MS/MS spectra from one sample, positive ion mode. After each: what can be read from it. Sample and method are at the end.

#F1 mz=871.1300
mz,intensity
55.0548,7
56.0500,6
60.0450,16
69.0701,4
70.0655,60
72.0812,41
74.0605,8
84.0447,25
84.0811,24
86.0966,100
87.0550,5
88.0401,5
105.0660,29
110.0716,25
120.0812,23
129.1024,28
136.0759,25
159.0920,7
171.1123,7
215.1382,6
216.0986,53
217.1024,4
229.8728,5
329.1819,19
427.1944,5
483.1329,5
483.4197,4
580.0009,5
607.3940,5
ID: Small ions: 159.0920 C10H11N2+, 136.0759 C8H10NO+, 120.0812 C8H10N+, 105.0660 C3H9N2O2+, 87.0550 C3H7N2O+, 86.0966 C5H12N+, 84.0811 C5H10N+, 84.0447 C4H6NO+, 74.0605 C3H8NO+, 72.0812 C4H10N+, 70.0655 C4H8N+, 60.0450 C2H6NO+, 56.0500 C3H6N+, 55.0548 C4H7+. No confident formula. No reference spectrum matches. tR 4.9 min.

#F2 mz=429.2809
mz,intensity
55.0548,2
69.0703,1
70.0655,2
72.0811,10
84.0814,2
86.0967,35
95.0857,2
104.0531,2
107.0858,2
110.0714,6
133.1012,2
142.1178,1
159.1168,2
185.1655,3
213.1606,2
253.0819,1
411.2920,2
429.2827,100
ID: Small ions: 159.1168 C12H15+, 110.0714 C5H8N3+, 107.0858 C8H11+, 95.0857 C7H11+, 86.0967 C5H12N+, 72.0811 C4H10N+, 70.0655 C4H8N+. No confident formula. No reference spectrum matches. tR 4.4 min.

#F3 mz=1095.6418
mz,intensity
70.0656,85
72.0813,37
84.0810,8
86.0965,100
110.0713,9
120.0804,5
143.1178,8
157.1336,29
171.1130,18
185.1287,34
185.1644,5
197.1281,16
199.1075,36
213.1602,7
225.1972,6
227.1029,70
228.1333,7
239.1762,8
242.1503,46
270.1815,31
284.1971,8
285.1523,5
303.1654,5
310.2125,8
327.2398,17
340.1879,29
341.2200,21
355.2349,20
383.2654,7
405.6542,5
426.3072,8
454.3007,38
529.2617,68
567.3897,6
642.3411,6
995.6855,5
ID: C50H87N12O15+; most likely C50H86N12O15 as [M+H]+. No structure assigned. tR 3.8 min.
Fragment ions: m/z 327.2398 C16H31N4O3+ | m/z 310.2125 C16H28N3O3+ | m/z 284.1971 C14H26N3O3+ | m/z 270.1815 C13H24N3O3+ | m/z 242.1503 C11H20N3O3+ | m/z 239.1762 C13H23N2O2+ | m/z 227.1029 C10H15N2O4+ | m/z 225.1972 C13H25N2O+ | m/z 213.1602 C11H21N2O2+ | m/z 199.1075 C9H15N2O3+ | m/z 197.1281 C10H17N2O2+ | m/z 185.1644 C10H21N2O+ | m/z 185.1287 C9H17N2O2+ | m/z 171.1130 C8H15N2O2+ | m/z 157.1336 C8H17N2O+ | m/z 143.1178 C7H15N2O+ | m/z 120.0804 C8H10N+ | m/z 110.0713 C5H8N3+ | m/z 86.0965 C5H12N+ | m/z 84.0810 C5H10N+ | m/z 72.0813 C4H10N+ | m/z 70.0656 C4H8N+

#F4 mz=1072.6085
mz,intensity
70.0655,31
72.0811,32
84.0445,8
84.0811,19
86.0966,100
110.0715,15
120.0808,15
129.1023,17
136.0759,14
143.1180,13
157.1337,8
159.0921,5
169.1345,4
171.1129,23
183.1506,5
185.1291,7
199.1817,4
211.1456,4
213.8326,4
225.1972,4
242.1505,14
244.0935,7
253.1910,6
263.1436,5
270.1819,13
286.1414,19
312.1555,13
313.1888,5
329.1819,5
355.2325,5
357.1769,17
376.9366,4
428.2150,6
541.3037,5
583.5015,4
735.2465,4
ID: Small ions: 171.1129 C8H15N2O2+, 157.1337 C8H17N2O+, 143.1180 C7H15N2O+, 136.0759 C8H10NO+, 120.0808 C8H10N+, 110.0715 C5H8N3+, 86.0966 C5H12N+, 84.0811 C5H10N+, 84.0445 C4H6NO+, 72.0811 C4H10N+, 70.0655 C4H8N+. No confident formula. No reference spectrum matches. tR 4.4 min.

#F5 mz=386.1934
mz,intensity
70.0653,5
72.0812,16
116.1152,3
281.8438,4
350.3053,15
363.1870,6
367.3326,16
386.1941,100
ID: Ion formula C20H29NNaO5+; adduct and structure open. Another ion of the same compound would help confirm this. tR 4.7 min.

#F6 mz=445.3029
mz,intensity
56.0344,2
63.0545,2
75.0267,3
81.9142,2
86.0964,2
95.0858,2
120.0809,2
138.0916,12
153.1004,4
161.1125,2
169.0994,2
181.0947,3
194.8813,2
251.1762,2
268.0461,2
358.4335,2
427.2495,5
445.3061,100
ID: Small ions: 138.0916 C8H12NO+, 120.0809 C8H10N+, 95.0858 C7H11+, 86.0964 C5H12N+. No confident formula. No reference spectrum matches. tR 4.8 min.

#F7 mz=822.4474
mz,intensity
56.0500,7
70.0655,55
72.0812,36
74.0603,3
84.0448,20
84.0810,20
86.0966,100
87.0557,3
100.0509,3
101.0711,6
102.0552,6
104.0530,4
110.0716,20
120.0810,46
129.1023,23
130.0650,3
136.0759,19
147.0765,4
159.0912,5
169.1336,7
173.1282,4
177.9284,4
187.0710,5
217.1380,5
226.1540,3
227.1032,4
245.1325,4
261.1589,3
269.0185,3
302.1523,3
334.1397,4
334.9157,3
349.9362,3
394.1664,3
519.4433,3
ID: Tentative composition C41H60N9O9+. Another ion of the same compound would help confirm this. tR 4.0 min.
Fragment ions: m/z 187.0710 C7H11N2O4+ | m/z 169.1336 C9H17N2O+ | m/z 159.0912 C10H11N2+ | m/z 147.0765 C5H11N2O3+ | m/z 136.0759 C8H10NO+ | m/z 120.0810 C8H10N+ | m/z 110.0716 C5H8N3+ | m/z 102.0552 C4H8NO2+ | m/z 101.0711 C4H9N2O+ | m/z 86.0966 C5H12N+ | m/z 84.0810 C5H10N+ | m/z 84.0448 C4H6NO+ | m/z 72.0812 C4H10N+ | m/z 70.0655 C4H8N+ | m/z 56.0500 C3H6N+

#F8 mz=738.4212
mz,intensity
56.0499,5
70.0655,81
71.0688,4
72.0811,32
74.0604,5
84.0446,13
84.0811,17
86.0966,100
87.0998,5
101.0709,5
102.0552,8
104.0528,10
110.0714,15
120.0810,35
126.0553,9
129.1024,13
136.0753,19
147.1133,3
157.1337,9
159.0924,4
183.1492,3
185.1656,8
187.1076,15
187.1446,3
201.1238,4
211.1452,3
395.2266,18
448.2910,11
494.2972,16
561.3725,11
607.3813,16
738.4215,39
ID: Small ions: 157.1337 C8H17N2O+, 126.0553 C6H8NO2+, 120.0810 C8H10N+, 110.0714 C5H8N3+, 102.0552 C4H8NO2+, 101.0709 C4H9N2O+, 86.0966 C5H12N+, 84.0811 C5H10N+, 84.0446 C4H6NO+, 74.0604 C3H8NO+, 72.0811 C4H10N+, 70.0655 C4H8N+. No confident formula. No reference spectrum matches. tR 3.8 min.

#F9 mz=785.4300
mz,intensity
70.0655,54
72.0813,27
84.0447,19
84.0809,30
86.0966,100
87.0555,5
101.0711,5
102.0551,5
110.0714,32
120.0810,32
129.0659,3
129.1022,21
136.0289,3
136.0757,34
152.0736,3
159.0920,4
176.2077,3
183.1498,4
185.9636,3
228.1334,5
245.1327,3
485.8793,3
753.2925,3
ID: Small ions: 136.0757 C8H10NO+, 120.0810 C8H10N+, 110.0714 C5H8N3+, 102.0551 C4H8NO2+, 101.0711 C4H9N2O+, 87.0555 C3H7N2O+, 86.0966 C5H12N+, 84.0809 C5H10N+, 84.0447 C4H6NO+, 72.0813 C4H10N+, 70.0655 C4H8N+. No confident formula. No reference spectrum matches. tR 4.5 min.

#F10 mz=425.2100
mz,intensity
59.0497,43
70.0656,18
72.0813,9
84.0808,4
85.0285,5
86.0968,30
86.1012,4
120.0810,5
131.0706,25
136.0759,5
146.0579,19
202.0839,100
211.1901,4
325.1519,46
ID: Small ions: 131.0706 C6H11O3+, 120.0810 C8H10N+, 86.0968 C5H12N+, 85.0285 C4H5O2+, 72.0813 C4H10N+, 70.0656 C4H8N+, 59.0497 C3H7O+. No confident formula. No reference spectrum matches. tR 4.0 min.

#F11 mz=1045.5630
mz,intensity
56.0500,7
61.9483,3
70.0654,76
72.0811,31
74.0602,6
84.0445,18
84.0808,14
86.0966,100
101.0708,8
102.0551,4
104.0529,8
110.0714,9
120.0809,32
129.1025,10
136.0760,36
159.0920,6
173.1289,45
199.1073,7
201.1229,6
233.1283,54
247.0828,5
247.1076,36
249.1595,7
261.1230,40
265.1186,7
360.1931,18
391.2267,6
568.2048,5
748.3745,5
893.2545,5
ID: Small ions: 173.1289 C8H17N2O2+, 159.0920 C10H11N2+, 136.0760 C8H10NO+, 120.0809 C8H10N+, 110.0714 C5H8N3+, 101.0708 C4H9N2O+, 86.0966 C5H12N+, 84.0808 C5H10N+, 84.0445 C4H6NO+, 74.0602 C3H8NO+, 72.0811 C4H10N+, 70.0654 C4H8N+, 56.0500 C3H6N+. No confident formula. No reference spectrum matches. tR 4.0 min.

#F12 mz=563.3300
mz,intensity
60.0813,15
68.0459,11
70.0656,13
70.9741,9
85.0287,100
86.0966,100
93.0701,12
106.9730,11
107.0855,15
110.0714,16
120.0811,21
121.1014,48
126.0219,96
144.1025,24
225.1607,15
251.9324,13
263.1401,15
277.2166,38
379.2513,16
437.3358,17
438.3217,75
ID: Small ions: 144.1025 C7H14NO2+, 121.1014 C9H13+, 120.0811 C8H10N+, 110.0714 C5H8N3+, 107.0855 C8H11+, 93.0701 C7H9+, 86.0966 C5H12N+, 85.0287 C4H5O2+, 70.0656 C4H8N+, 60.0813 C3H10N+. Ranked ion formulas (unconfirmed): C28H48N2NaO8+ (score 0.18, explains 87%). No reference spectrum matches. tR 4.6 min.

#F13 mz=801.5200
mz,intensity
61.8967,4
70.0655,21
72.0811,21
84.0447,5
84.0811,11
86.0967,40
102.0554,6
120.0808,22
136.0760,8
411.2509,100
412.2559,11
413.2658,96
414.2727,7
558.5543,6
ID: Small ions: 136.0760 C8H10NO+, 120.0808 C8H10N+, 102.0554 C4H8NO2+, 86.0967 C5H12N+, 84.0811 C5H10N+, 72.0811 C4H10N+, 70.0655 C4H8N+. No confident formula. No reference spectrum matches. tR 5.4 min.

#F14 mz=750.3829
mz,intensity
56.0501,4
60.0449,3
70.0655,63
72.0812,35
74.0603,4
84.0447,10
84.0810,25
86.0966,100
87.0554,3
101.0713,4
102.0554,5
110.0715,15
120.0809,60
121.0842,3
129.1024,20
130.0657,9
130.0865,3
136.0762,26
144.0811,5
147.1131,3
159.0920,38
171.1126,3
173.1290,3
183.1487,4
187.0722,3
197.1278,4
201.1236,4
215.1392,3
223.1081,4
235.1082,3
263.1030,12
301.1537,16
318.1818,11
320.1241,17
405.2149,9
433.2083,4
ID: Small ions: 159.0920 C10H11N2+, 136.0762 C8H10NO+, 130.0657 C9H8N+, 120.0809 C8H10N+, 110.0715 C5H8N3+, 102.0554 C4H8NO2+, 86.0966 C5H12N+, 84.0810 C5H10N+, 84.0447 C4H6NO+, 72.0812 C4H10N+, 70.0655 C4H8N+. No confident formula. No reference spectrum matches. tR 4.0 min.

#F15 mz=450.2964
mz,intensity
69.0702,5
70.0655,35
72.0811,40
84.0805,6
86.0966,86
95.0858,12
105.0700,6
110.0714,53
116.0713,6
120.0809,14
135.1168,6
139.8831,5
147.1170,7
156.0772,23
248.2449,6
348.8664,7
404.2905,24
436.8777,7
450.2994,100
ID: Tentative composition C24H40N3O5+. A better scan would help confirm this. tR 3.9 min.
Fragment ions: m/z 450.2994 precursor | m/z 404.2905 C23H38N3O3+ (loss of CH2O2) | m/z 156.0772 C6H10N3O2+ | m/z 147.1170 C11H15+ | m/z 135.1168 C10H15+ | m/z 120.0809 C8H10N+ | m/z 116.0713 C5H10NO2+ | m/z 110.0714 C5H8N3+ | m/z 105.0700 C8H9+ | m/z 95.0858 C7H11+ | m/z 86.0966 C5H12N+ | m/z 84.0805 C5H10N+ | m/z 72.0811 C4H10N+ | m/z 70.0655 C4H8N+ | m/z 69.0702 C5H9+

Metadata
Sample origin: Mus musculus
Instrument: Q Exactive
Sample: extract: methanol-water (1:1); method: reverse phase C18, positive ESI, Q Exactive; material: caecum
Study: ABX 3D Mouse Plates 1-16
Repository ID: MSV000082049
